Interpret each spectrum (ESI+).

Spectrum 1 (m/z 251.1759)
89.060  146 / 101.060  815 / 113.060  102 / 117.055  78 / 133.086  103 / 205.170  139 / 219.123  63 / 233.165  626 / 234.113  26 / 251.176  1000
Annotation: C14H23N2O2+; most likely C14H22N2O2 as [M+H]+. No structure assigned. (p = 0.72). RT = 4.1 min.
Peak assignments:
  251.176: C14H23N2O2+ (precursor)
  233.165: C14H21N2O+
  205.170: C13H21N2+
  113.060: C6H9O2+
  101.060: C5H9O2+
Chance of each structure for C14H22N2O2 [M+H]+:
  CC(C)(Cc1ncc(C2CCCCC2)[nH]1)C(=O)O: 0.28
  other: 0.72

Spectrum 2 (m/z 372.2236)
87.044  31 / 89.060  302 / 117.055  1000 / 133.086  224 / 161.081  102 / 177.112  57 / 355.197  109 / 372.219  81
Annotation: Likely COC(=O)COCCOCCOCCOCCOCCOCCO (C15H30O9, [M+NH4]+). Class: Carboxylic acids and derivatives. (p = 0.73). RT = 4.1 min.
Peak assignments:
  372.219: C15H34NO9+ (precursor)
  355.197: C15H31O9+
  177.112: C8H17O4+ from *CCOCCOCCOCCO
  161.081: C7H13O4+
  133.086: C6H13O3+ from *CCOCCOCCO
  117.055: C5H9O3+
  89.060: C4H9O2+ from *CCOCCO
Chance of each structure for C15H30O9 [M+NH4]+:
  COC(=O)COCCOCCOCCOCCOCCOCCO: 0.73
  O=C(O)CCOCCOCCOCCOCCOCCOCCO: 0.05
  other: 0.22

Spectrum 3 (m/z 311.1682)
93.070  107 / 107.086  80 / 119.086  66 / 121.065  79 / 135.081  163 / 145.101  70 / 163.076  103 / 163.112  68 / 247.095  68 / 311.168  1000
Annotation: Ranked ion formulas (unconfirmed): C17H27O3S+ (86% of fragment height). If C17H27O3S+: assigned ions: 163.112 C11H15O+, 163.076 C10H11O2+, 145.101 C11H13+, 135.081 C9H11O+, 121.065 C8H9O+, 119.086 C9H11+, 107.086 C8H11+, 93.070 C7H9+. RT = 4.1 min

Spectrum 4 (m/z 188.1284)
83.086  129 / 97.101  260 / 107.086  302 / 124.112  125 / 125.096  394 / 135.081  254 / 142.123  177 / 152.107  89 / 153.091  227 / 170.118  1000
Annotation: Tentatively 9-amino-9-oxononanoic acid, NC(=O)CCCCCCCC(=O)O (C9H17NO3, [M+H]+). Class: Fatty Acyls. (p = 0.53). RT = 4.1 min.
Peak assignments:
  170.118: C9H16NO2+
  153.091: C9H13O2+
  152.107: C9H14NO+
  142.123: C8H16NO+
  135.081: C9H11O+
  125.096: C8H13O+
  124.112: C8H14N+
  107.086: C8H11+
  97.101: C7H13+
  83.086: C6H11+
Chance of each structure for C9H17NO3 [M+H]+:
  9-amino-9-oxononanoic acid, NC(=O)CCCCCCCC(=O)O: 0.53
  8-amino-7-oxononanoic acid, CC(N)C(=O)CCCCCC(=O)O: 0.07
  8-amino-2-methyl-8-oxooctanoic acid, CC(CCCCCC(N)=O)C(=O)O: 0.05
  other: 0.35

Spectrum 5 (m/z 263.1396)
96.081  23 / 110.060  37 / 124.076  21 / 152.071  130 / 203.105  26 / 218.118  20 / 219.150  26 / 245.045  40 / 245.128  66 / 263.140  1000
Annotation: C14H19N2O3+; most likely C14H18N2O3 as [M+H]+. No structure assigned. A better scan would help confirm this. (p = 0.73). RT = 4.2 min.
Peak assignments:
  263.140: C14H19N2O3+ (precursor)
  245.128: C14H17N2O2+
  219.150: C13H19N2O+
  218.118: C13H16NO2+
  152.071: C8H10NO2+
  124.076: C7H10NO+
  110.060: C6H8NO+
  96.081: C6H10N+

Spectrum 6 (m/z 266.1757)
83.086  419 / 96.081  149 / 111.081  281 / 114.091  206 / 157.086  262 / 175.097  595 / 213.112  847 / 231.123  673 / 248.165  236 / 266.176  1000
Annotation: Best ion formula, uncertain: C15H24NO3+. RT = 4.2 min

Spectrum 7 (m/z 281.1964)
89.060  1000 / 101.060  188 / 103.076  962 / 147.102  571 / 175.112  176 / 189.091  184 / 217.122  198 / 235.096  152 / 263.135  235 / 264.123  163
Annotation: By mass alone: 147.102 C7H15O3+, 103.076 C5H11O2+, 89.060 C4H9O2+. Ranked ion formulas (unconfirmed): C13H29O6+ (49% of fragment height). RT = 4.3 min

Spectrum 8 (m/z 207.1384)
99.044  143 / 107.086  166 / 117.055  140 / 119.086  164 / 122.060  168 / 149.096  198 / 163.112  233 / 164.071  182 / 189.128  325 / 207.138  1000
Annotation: C13H19O2+; most likely C13H18O2 as [M+H]+. No structure assigned. (p = 0.74). RT = 4.3 min.
Peak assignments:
  207.138: C13H19O2+ (precursor)
  189.128: C13H17O+
  163.112: C11H15O+
  149.096: C10H13O+
  119.086: C9H11+
  107.086: C8H11+
  99.044: C5H7O2+

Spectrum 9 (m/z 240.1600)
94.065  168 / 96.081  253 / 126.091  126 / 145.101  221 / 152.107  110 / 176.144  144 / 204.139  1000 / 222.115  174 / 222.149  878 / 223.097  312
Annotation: C13H22NO3+; most likely C13H21NO3 as [M+H]+. No structure assigned. (p = 0.71). RT = 4.3 min.
Peak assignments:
  222.149: C13H20NO2+
  204.139: C13H18NO+
  176.144: C12H18N+
  152.107: C9H14NO+
  145.101: C11H13+
  126.091: C7H12NO+
  96.081: C6H10N+
  94.065: C6H8N+

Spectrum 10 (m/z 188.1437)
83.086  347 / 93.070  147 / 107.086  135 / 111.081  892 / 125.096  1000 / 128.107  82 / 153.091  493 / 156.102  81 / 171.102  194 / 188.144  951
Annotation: By mass alone: 107.086 C8H11+, 93.070 C7H9+, 83.086 C6H11+. RT = 4.4 min

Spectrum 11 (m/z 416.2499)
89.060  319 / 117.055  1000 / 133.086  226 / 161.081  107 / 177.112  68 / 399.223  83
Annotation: Tentatively COC(=O)COCCOCCOCCOCCOCCOCCOCCO or a related isomer (C17H34O10, [M+NH4]+). Class: Carboxylic acids and derivatives. (p = 0.52). RT = 4.4 min.
Peak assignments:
  399.223: C17H35O10+
  177.112: C8H17O4+
  161.081: C7H13O4+
  133.086: C6H13O3+
  117.055: C5H9O3+
  89.060: C4H9O2+
Chance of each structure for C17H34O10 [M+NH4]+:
  COC(=O)COCCOCCOCCOCCOCCOCCOCCO: 0.38
  other: 0.62

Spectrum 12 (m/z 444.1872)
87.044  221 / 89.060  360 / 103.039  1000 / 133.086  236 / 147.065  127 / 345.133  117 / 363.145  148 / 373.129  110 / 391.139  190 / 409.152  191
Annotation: Tentatively yadanziolide A, CC1=CC(=O)C(O)C2(C)C1CC1OC(=O)C(O)C3(O)C4(CO)OCC13C2C(O)C4O or a related isomer (C20H26O10, [M+NH4]+). (p = 0.54). RT = 4.4 min.
Peak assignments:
  391.139: C20H23O8+
  373.129: C20H21O7+
  363.145: C19H23O7+
  345.133: C19H21O6+
  147.065: C6H11O4+
  133.086: C6H13O3+
  103.039: C4H7O3+
  89.060: C4H9O2+
  87.044: C4H7O2+
Chance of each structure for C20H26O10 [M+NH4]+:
  yadanziolide A, CC1=CC(=O)C(O)C2(C)C1CC1OC(=O)C(O)C3(O)C4(CO)OCC13C2C(O)C4O: 0.14
  other: 0.86

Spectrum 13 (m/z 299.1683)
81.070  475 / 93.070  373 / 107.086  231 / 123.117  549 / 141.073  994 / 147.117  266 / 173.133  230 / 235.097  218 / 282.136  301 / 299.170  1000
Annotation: By mass alone: 147.117 C11H15+, 123.117 C9H15+, 107.086 C8H11+, 93.070 C7H9+, 81.070 C6H9+. Ranked ion formulas (unconfirmed): C16H27O3S+ (78% of fragment height). RT = 4.4 min

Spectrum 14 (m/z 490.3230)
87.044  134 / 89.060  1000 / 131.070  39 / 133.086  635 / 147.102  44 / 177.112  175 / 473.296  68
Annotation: Likely COCCOCCOCCOCCOCCOCCOCCOCCOCCOCCO (C21H44O11, [M+NH4]+). Class: Organooxygen compounds. (p = 0.73). RT = 4.4 min.
Peak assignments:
  473.296: C21H45O11+
  177.112: C8H17O4+
  147.102: C7H15O3+ from *CCOCCOCCOC
  133.086: C6H13O3+
  89.060: C4H9O2+
  87.044: C4H7O2+
Chance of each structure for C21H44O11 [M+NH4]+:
  COCCOCCOCCOCCOCCOCCOCCOCCOCCOCCO: 0.73
  other: 0.27

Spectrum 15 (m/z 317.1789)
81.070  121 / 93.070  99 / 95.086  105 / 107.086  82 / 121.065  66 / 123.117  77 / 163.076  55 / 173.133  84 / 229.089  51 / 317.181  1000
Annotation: Ranked ion formulas (unconfirmed): C16H29O4S+ (100% of fragment height). If right, neutral C16H28O4S, [M+H]+. If C16H29O4S+: assigned ions: 229.089 C11H17O3S+, 173.133 C13H17+, 163.076 C10H11O2+, 123.117 C9H15+, 121.065 C8H9O+, 107.086 C8H11+, 95.086 C7H11+, 93.070 C7H9+, 81.070 C6H9+. RT = 4.5 min

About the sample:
Source given for the study: environmental samples
Acquired on: Q Exactive
Preparation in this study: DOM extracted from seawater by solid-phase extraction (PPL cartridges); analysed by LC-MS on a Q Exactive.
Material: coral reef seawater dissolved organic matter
Extract: solid-phase extraction (PPL)
Setting: coral reef
Method: Q Exactive LC-MS
Dataset: DOM - Curacao Coral Reef
Keywords: DOM, Coral Reef, Curacao, non-targted Metabolomics
